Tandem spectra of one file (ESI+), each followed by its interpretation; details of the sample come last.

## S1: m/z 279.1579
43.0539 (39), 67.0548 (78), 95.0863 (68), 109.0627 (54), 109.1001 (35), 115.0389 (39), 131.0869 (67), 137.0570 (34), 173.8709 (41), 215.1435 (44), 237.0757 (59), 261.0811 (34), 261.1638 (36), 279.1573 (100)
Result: Fragments with one fitting formula: 115.0389 C5H7O3+, 43.0539 C3H7+.

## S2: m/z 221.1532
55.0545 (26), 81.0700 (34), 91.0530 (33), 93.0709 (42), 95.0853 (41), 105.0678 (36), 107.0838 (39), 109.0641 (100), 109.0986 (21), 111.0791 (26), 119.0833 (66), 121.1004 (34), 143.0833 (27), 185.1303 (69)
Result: Tentative composition C14H21O2+. The call may need more than this one scan.

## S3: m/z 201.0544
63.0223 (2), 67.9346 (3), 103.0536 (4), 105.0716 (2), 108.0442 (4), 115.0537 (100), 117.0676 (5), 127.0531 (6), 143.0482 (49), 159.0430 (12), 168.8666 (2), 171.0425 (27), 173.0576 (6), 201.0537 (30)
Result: The ion is C12H9O3+. Likely class: Benzodioxoles.
Ranked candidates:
  Piperic Acid, O=C(O)C=CC=Cc1ccc2c(c1)OCO2 as [M+H-H2O]+ 0.30
  4-(1,3-benzodioxol-5-ylmethylidene)cyclobut-2-en-1-one, O=C1C=CC1=Cc1ccc2c(c1)OCO2 as [M+H]+ 0.03
  not listed 0.67
Annotated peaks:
  m/z 115.0537 C9H7+
  m/z 127.0531 C10H7+
  m/z 143.0482 C10H7O+
  m/z 159.0430 C10H7O2+
  m/z 201.0537 C12H9O3+ (precursor)

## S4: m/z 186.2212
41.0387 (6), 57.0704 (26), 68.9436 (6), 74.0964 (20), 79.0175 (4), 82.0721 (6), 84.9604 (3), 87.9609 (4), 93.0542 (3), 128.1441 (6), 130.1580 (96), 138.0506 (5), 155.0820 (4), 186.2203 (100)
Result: Tentative composition C12H28N+. The call may need more than this one scan.
Annotated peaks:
  m/z 41.0387 C3H5+
  m/z 57.0704 C4H9+
  m/z 74.0964 C4H12N+
  m/z 130.1580 C8H20N+
  m/z 186.2203 C12H28N+ (precursor)

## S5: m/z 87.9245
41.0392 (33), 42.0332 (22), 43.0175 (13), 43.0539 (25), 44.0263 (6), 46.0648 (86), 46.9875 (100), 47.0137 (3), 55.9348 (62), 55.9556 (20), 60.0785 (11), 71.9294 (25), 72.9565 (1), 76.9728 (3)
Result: Unassigned.

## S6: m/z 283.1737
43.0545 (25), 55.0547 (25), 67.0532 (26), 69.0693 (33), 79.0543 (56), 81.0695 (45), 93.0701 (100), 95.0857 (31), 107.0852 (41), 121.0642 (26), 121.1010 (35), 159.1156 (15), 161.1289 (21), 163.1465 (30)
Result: Fragments with one fitting formula: 121.1010 C9H13+, 107.0852 C8H11+, 95.0857 C7H11+, 93.0701 C7H9+, 81.0695 C6H9+, 79.0543 C6H7+, 69.0693 C5H9+, 55.0547 C4H7+, 43.0545 C3H7+.

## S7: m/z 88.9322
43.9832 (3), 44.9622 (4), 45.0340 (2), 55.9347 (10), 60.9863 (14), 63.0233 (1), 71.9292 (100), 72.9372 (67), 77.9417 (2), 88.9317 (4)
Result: Reads as inorganic or metal-containing ion.

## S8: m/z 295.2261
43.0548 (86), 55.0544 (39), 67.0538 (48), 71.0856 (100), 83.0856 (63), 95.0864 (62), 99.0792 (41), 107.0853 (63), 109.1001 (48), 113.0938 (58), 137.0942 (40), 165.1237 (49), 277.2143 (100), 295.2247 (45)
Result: The ion is C18H31O3+.
Annotated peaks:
  m/z 43.0548 C3H7+
  m/z 55.0544 C4H7+
  m/z 67.0538 C5H7+
  m/z 71.0856 C5H11+
  m/z 83.0856 C6H11+
  m/z 107.0853 C8H11+
  m/z 109.1001 C8H13+
  m/z 295.2247 C18H31O3+ (precursor)

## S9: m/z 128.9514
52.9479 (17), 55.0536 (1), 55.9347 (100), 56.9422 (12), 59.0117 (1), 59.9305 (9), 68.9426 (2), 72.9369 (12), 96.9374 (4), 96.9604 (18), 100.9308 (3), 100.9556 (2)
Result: Reads as inorganic or metal-containing ion.

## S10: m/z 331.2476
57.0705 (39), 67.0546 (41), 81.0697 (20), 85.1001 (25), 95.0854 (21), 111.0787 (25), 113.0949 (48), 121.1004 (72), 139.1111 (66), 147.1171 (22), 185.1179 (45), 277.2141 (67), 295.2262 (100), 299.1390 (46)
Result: Tentative composition C18H35O5+.
Annotated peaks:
  m/z 57.0705 C4H9+
  m/z 67.0546 C5H7+
  m/z 81.0697 C6H9+
  m/z 85.1001 C6H13+
  m/z 95.0854 C7H11+
  m/z 113.0949 C7H13O+
  m/z 121.1004 C9H13+
  m/z 139.1111 C9H15O+
  m/z 147.1171 C11H15+
  m/z 295.2262 C18H31O3+

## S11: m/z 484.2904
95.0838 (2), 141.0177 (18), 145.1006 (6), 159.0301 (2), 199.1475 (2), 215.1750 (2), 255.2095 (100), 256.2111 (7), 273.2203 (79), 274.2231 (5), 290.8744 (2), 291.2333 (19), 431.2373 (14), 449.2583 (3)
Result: [M+NH4]+ of C25H38O8; probably Androsterone glucuronide, CC12CCC3C(CCC4CC(OC5OC(C(=O)O)C(O)C(O)C5O)CCC43C)C1CCC2=O or a near isomer.
Ranked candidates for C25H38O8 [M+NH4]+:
  Androsterone glucuronide, CC12CCC3C(CCC4CC(OC5OC(C(=O)O)C(O)C(O)C5O)CCC43C)C1CCC2=O 0.74
  5alpha-dihydrotestosterone 17-O-(beta-glucuronate), CC12CCC(=O)CC1CCC1C2CCC2(C)C(OC3OC(C(=O)O)C(O)C(O)C3O)CCC12 0.05
  not listed 0.21
Annotated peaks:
  m/z 141.0177 C6H5O4+
  m/z 145.1006 C11H13+
  m/z 255.2095 C19H27+
  m/z 273.2203 C19H29O+

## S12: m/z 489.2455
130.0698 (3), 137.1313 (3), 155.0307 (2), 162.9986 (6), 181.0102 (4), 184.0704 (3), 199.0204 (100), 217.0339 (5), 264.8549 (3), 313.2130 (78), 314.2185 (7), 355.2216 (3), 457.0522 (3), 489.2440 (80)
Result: [M+Na]+ of C25H38O8; probably Androsterone glucuronide, CC12CCC3C(CCC4CC(OC5OC(C(=O)O)C(O)C(O)C5O)CCC43C)C1CCC2=O or a near isomer. Likely class: Steroids and steroid derivatives.
Ranked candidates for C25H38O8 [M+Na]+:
  Androsterone glucuronide, CC12CCC3C(CCC4CC(OC5OC(C(=O)O)C(O)C(O)C5O)CCC43C)C1CCC2=O 0.88
  5alpha-dihydrotestosterone 17-O-(beta-glucuronate), CC12CCC(=O)CC1CCC1C2CCC2(C)C(OC3OC(C(=O)O)C(O)C(O)C3O)CCC12 0.05
  not listed 0.07
Annotated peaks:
  m/z 181.0102 C6H6NaO5+
  m/z 199.0204 C6H8NaO6+
  m/z 217.0339 C8H9O7+
  m/z 313.2130 C19H30NaO2+
  m/z 489.2440 C25H38NaO8+ (precursor)

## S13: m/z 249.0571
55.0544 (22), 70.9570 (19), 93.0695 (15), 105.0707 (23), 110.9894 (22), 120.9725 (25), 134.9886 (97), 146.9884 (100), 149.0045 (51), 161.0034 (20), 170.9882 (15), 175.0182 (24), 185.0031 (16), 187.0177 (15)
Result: Fragments with one fitting formula: 93.0695 C7H9+, 55.0544 C4H7+.

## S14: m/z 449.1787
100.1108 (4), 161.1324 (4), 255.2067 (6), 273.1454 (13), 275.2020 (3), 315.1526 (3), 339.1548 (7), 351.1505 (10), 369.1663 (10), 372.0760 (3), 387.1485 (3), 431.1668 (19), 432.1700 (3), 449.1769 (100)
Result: Tentative composition C21H30NaO9+.
Annotated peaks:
  m/z 161.1324 C12H17+
  m/z 273.1454 C15H22NaO3+
  m/z 339.1548 C19H24NaO4+
  m/z 369.1663 C20H26NaO5+
  m/z 431.1668 C21H28NaO8+
  m/z 449.1769 C21H30NaO9+ (precursor)

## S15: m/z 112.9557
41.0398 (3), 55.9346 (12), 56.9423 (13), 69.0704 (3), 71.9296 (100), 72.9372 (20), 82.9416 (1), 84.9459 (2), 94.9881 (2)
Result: Reads as inorganic or metal-containing ion.

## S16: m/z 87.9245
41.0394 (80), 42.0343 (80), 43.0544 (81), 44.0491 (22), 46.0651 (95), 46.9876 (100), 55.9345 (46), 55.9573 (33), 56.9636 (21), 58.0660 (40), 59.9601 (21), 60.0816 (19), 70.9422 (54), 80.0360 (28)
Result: Not annotated.

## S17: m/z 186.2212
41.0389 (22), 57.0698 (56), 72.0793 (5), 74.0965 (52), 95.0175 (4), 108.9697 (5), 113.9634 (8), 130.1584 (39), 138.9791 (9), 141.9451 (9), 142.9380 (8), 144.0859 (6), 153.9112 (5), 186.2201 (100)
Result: Tentative composition C12H28N+. The call may need more than this one scan.
Annotated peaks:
  m/z 41.0389 C3H5+
  m/z 57.0698 C4H9+
  m/z 74.0965 C4H12N+
  m/z 130.1584 C8H20N+
  m/z 186.2201 C12H28N+ (precursor)

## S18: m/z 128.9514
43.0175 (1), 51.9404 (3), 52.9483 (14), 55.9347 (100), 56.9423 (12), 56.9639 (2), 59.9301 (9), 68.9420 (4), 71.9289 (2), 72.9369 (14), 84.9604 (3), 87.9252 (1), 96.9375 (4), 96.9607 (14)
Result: Reads as inorganic or metal-containing ion.

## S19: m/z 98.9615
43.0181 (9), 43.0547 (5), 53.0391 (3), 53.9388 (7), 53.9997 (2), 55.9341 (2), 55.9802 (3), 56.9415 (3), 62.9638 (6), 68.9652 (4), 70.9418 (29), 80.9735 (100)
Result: Reads as inorganic or metal-containing ion.

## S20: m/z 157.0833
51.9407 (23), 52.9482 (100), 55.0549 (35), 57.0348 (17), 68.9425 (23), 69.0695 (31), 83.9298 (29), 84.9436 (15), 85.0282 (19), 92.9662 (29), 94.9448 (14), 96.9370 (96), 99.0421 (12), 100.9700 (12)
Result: Fragments with one fitting formula: 85.0282 C4H5O2+.

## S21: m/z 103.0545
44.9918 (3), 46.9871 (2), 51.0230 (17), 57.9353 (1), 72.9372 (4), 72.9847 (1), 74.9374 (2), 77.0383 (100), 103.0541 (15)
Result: Tentative composition C8H7+.
Annotated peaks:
  m/z 51.0230 C4H3+
  m/z 77.0383 C6H5+
  m/z 103.0541 C8H7+ (precursor)

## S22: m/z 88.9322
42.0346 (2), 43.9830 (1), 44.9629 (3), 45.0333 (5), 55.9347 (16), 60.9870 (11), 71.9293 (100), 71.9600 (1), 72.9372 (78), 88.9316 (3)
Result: Reads as inorganic or metal-containing ion.

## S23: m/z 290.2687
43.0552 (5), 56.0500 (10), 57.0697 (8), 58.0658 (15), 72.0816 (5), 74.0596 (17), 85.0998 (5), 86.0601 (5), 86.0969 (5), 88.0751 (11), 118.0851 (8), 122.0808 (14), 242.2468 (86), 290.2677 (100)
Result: Ion C16H36NO3+, likely [M+H]+ of C16H35NO3; structure open.
Ranked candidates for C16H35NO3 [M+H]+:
  N,N-bis(2-hydroxyethyl)dodecan-1-amine oxide, CCCCCCCCCCCC[N+]([O-])(CCO)CCO 0.49
  not listed 0.51
Annotated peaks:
  m/z 56.0500 C3H6N+
  m/z 57.0697 C4H9+
  m/z 58.0658 C3H8N+
  m/z 72.0816 C4H10N+
  m/z 74.0596 C3H8NO+
  m/z 86.0601 C4H8NO+
  m/z 86.0969 C5H12N+
  m/z 88.0751 C4H10NO+
  m/z 118.0851 C5H12NO2+
  m/z 122.0808 C4H12NO3+
  m/z 242.2468 C15H32NO+
  m/z 290.2677 C16H36NO3+ (precursor)

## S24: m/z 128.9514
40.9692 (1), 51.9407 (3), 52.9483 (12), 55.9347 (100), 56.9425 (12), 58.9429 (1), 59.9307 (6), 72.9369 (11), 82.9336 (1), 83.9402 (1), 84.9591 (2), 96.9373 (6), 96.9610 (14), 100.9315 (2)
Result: Reads as inorganic or metal-containing ion.

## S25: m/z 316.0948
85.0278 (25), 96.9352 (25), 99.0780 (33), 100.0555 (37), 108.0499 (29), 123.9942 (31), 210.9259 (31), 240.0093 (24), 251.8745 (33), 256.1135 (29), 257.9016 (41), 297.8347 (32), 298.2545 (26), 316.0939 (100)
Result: Fragments with one fitting formula: 85.0278 C4H5O2+.

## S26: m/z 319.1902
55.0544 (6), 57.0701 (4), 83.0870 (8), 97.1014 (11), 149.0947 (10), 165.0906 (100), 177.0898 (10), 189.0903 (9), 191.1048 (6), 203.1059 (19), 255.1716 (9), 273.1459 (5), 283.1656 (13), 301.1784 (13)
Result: Ion C19H27O4+, likely [M+H]+ of C19H26O4; structure open.
Ranked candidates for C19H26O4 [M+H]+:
  Cc1c(C)c2c(c(C)c1O)C=CC(C)(CCCC(C)C(=O)O)O2 (in silico) 0.12
  not listed 0.88
Annotated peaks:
  m/z 55.0544 C4H7+
  m/z 57.0701 C4H9+
  m/z 97.1014 C7H13+
  m/z 165.0906 C10H13O2+
  m/z 177.0898 C11H13O2+
  m/z 189.0903 C12H13O2+
  m/z 203.1059 C13H15O2+
  m/z 301.1784 C19H25O3+

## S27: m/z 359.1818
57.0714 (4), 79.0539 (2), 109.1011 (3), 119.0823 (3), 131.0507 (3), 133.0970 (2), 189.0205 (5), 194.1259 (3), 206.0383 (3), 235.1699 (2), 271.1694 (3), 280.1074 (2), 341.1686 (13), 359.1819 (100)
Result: Fragments with one fitting formula: 133.0970 C5H13N2O2+, 109.1011 C8H13+, 79.0539 C6H7+.

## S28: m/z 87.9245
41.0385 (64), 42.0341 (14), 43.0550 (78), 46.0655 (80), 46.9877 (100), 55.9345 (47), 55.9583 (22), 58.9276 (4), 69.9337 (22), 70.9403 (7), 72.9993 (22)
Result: No confident match or formula.

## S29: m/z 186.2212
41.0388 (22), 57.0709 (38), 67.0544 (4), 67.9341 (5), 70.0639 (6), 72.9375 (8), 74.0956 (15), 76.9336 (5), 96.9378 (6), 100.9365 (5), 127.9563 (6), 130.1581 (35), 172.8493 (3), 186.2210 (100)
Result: Tentative composition C12H28N+. The call may need more than this one scan.

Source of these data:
Source: Homo sapiens
MS platform: 6545 Q-TOF LC/MS
Title: Metabolomics Workbench ST001753 - GNPS Modifying Chromatography Conditions for Improved Unknown Feature Identification in Untargeted Metabolomics
Repository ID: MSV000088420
